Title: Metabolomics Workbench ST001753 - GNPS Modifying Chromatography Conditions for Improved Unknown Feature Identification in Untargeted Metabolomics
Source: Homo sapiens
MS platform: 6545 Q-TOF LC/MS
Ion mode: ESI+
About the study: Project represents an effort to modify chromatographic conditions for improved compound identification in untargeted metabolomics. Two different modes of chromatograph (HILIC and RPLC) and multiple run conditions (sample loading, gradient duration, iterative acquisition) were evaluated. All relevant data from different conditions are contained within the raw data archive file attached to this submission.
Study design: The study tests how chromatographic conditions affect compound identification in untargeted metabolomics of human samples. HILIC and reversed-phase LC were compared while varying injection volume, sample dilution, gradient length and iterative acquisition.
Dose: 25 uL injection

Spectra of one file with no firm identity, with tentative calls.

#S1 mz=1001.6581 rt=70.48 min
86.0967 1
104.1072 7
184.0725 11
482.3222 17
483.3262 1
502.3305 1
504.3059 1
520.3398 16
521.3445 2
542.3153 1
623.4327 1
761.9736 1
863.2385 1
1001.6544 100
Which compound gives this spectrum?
Small ions: 104.1072 C5H14NO+, 86.0967 C5H12N+.

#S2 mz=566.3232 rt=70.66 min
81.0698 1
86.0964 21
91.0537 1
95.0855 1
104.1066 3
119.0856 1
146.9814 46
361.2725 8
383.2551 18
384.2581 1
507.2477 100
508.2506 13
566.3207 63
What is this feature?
Mass differences fit C3H9N to 507.2477. Likely the lipid LPC 20:4 (C28H50NO7P, [M+Na]+).

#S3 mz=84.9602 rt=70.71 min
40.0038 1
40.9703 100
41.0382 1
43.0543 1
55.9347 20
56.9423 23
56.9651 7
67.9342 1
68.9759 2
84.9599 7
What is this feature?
Reads as inorganic or metal-containing ion.

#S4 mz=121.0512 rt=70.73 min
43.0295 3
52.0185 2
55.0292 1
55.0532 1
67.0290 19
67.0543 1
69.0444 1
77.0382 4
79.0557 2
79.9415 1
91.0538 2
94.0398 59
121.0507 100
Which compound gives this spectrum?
Mass differences fit HCN to 94.0398. [M+H]+ of C5H4N4, probably Purine, c1ncc2nc[nH]c2n1.
Possible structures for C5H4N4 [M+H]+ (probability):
  Purine, c1ncc2nc[nH]c2n1 0.86
  other 0.14

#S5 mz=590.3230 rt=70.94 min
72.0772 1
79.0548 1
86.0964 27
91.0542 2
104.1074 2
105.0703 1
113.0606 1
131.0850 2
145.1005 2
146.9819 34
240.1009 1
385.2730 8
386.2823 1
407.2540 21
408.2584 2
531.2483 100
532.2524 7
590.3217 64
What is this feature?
Mass differences fit C3H9N to 531.2483. Fragment formulas: 531.2483 C27H41NaO7P+, 146.9819 C2H5NaO4P+, 86.0964 C5H12N+. A weak lead: LPC 22:6, C30H50NO7P, [M+Na]+.

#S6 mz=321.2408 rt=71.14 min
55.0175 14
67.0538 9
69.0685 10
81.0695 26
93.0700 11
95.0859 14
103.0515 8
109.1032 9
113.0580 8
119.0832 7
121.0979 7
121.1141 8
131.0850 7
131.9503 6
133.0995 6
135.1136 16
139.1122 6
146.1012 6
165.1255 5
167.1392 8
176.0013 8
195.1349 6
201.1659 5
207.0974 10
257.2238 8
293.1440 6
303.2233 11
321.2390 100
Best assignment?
Mass differences fit CH2O2 + H2O to 257.2238. Fragments: 113.0580 C4H10NaO2+, 95.0859 C7H11+, 93.0700 C7H9+, 81.0695 C6H9+, 67.0538 C5H7+, 55.0175 C3H3O+. Best ion formula, uncertain: C18H34NaO3+.
Possible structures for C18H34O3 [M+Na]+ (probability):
  FA 18:1+1O, CCCCCCCCC1OC1CCCCCCCC(=O)O 0.07
  other 0.93

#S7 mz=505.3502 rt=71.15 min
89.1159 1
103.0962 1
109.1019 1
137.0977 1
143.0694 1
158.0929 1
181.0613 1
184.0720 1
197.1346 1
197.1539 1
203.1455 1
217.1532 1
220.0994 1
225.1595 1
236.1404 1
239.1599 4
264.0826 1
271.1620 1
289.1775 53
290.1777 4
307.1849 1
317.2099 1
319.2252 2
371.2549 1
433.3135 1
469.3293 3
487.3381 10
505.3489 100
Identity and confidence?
Mass differences fit H2O to 487.3381. Best ion formula, uncertain: C28H50NaO6+.

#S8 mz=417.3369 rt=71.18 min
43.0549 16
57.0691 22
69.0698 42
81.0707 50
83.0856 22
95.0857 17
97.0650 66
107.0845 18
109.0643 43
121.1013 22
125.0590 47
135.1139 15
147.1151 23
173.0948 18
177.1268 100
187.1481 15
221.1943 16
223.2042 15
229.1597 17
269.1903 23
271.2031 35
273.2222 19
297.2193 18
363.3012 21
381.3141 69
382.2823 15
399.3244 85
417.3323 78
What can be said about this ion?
Mass differences fit H2O to 399.3244, 2 H2O to 381.3141. Small ions: 121.1013 C9H13+, 109.0643 C7H9O+, 97.0650 C6H9O+, 83.0856 C6H11+, 69.0698 C5H9+.
